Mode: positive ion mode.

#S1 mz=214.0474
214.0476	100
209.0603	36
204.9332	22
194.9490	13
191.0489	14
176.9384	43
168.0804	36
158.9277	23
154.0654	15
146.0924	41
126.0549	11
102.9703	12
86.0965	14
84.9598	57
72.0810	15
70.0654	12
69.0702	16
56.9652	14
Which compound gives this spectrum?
Tentative composition C10H9NNaO3+. This ion alone may not settle the call. Some main peaks are unassigned, so the spectrum may be mixed. It comes off at 2.1 min.

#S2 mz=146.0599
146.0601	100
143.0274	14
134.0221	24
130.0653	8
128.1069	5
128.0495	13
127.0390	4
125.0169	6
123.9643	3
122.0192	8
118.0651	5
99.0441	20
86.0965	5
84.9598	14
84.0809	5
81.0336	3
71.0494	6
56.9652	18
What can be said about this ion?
Losses from the precursor: H2O to 128.0495, CO to 118.0651. Tentative composition C9H8NO+. May be an in-source fragment. It comes off at 2.1 min.

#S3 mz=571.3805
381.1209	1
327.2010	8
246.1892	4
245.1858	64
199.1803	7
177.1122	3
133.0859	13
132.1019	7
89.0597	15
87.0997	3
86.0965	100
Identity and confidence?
Fragments with one fitting formula: 132.1019 C6H14NO2+, 89.0597 C4H9O2+, 86.0965 C5H12N+. No formula scored well. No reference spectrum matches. It comes off at 2.1 min.

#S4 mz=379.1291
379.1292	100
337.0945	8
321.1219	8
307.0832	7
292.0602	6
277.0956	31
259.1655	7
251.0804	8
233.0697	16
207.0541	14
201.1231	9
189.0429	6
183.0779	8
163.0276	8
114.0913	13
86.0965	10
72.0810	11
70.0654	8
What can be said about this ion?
Fragments with one fitting formula: 114.0913 C6H12NO+, 86.0965 C5H12N+, 72.0810 C4H10N+, 70.0654 C4H8N+. Formula candidates: C21H19N2O5+ (score 0.24, explains 86%). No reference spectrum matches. It comes off at 2.1 min.

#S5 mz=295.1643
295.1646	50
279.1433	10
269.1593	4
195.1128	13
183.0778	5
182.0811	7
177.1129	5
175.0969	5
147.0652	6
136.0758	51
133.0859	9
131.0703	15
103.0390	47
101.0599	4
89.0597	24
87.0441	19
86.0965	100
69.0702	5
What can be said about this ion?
Fragment formulas: 136.0758 C8H10NO+, 86.0965 C5H12N+. Ion C15H23N2O4+, likely [M+H]+ of C15H22N2O4; structure open. Class: Carboxylic acids and derivatives. It comes off at 2.2 min.
Chance of each structure for C15H22N2O4 [M+H]+: H-Leu-Tyr-OH, CC(C)CC(N)C(=O)NC(Cc1ccc(O)cc1)C(=O)O: 0.21 | Ile-Tyr, CCC(C)C(N)C(=O)NC(Cc1ccc(O)cc1)C(=O)O: 0.06 | none of these: 0.73

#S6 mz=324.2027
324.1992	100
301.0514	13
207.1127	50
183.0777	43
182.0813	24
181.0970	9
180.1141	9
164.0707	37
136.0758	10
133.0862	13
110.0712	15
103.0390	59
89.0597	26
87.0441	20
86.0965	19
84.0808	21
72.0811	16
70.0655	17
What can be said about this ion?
Fragments with one fitting formula: 103.0390 C4H7O3+, 89.0597 C4H9O2+, 87.0441 C4H7O2+, 86.0965 C5H12N+, 84.0808 C5H10N+, 72.0811 C4H10N+, 70.0655 C4H8N+. No formula scored well. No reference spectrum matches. It comes off at 2.2 min.

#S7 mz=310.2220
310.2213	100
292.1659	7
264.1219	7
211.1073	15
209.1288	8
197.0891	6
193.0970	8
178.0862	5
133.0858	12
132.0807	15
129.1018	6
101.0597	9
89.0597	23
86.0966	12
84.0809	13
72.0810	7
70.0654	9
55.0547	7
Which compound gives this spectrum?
Peaks explained: 132.0807 C9H10N+, 89.0597 C4H9O2+. Tentative composition C14H32NO6+. It comes off at 2.2 min.

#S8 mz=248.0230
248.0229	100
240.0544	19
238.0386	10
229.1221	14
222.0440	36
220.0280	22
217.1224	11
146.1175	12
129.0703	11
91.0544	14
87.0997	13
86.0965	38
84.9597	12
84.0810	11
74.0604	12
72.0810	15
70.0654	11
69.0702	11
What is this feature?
Likely calcium adduct ion: CaC10H10NO4+. A better scan would help confirm this. It comes off at 2.2 min.

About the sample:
Organism or sample type: Homo sapiens
Instrument: Q Exactive
Study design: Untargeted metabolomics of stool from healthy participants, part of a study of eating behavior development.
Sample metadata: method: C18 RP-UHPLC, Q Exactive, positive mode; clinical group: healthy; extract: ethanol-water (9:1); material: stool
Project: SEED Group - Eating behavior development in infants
Keywords: Metabolomics
